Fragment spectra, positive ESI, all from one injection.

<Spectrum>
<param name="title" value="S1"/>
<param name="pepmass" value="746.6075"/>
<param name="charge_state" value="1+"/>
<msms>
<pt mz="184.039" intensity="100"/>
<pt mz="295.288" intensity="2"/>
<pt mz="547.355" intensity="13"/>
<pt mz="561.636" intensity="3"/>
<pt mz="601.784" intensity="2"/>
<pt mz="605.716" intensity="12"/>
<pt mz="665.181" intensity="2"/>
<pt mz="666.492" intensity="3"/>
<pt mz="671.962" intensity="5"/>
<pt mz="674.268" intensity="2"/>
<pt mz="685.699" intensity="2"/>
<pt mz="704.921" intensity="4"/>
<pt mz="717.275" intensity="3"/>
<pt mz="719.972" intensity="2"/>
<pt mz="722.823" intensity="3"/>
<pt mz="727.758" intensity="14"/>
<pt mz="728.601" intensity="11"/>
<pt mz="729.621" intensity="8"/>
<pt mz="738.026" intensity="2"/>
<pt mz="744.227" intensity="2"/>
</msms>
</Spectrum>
Best ion formula, uncertain: C42H85NO7P+. Retention time: 4468 s.

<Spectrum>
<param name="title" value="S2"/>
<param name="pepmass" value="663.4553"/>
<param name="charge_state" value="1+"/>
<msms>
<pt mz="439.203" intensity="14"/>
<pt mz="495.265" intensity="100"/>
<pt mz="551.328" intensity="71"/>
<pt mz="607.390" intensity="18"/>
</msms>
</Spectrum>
[M+H]+ of C42H63O4P, probably Tris(2,4-di-tert-butylphenyl)phosphate, CC(C)(C)c1ccc(OP(=O)(Oc2ccc(C(C)(C)C)cc2C(C)(C)C)Oc2ccc(C(C)(C)C)cc2C(C)(C)C)c(C(C)(C)C)c1. Likely class: Organic phosphoric acids and derivatives. Confidence 0.80. Retention time: 4469 s.
Ranked candidates for C42H63O4P [M+H]+: Tris(2,4-di-tert-butylphenyl)phosphate, CC(C)(C)c1ccc(OP(=O)(Oc2ccc(C(C)(C)C)cc2C(C)(C)C)Oc2ccc(C(C)(C)C)cc2C(C)(C)C)c(C(C)(C)C)c1 (0.80); tris(3,5-ditert-butylphenyl) phosphate, CC(C)(C)c1cc(OP(=O)(Oc2cc(C(C)(C)C)cc(C(C)(C)C)c2)Oc2cc(C(C)(C)C)cc(C(C)(C)C)c2)cc(C(C)(C)C)c1 (0.04); something else (0.16)
Peak formulas, by exact mass: 439.203: C26H32O4P+; 495.265: C30H40O4P+ (C12H24 lost); 551.328: C34H48O4P+ (C8H16 lost); 607.390: C38H56O4P+ (C4H8 lost)

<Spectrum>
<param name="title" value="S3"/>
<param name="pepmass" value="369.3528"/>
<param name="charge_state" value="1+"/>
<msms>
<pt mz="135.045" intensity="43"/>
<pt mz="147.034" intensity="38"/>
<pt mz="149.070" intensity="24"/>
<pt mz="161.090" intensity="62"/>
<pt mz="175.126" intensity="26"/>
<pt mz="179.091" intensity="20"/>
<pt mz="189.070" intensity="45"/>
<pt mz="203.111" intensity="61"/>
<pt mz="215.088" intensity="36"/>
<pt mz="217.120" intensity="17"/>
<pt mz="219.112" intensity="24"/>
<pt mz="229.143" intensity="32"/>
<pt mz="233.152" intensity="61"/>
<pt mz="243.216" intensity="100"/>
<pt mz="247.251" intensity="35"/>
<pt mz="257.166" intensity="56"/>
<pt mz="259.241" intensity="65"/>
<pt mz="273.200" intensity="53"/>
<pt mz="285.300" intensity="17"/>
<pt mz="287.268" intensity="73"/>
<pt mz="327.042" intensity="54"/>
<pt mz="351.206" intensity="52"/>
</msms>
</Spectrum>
Composition C27H45+; not identified further. This scan alone may not settle the call. Much of the strong signal is not assigned to this ion. Retention time: 4471 s.

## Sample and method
Organism: Homo sapiens
Mass spectrometer: LTQ Orbitrap Velos
Extract: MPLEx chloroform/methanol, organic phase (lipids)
Material: cultured lung cells, lipid extract
Strain: Calu-3
Treatment: mock infection
Time: 24 h
Method: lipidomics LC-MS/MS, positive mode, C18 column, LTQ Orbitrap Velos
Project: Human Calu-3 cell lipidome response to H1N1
Tags: omics, lipidomics, H7N9
Accession: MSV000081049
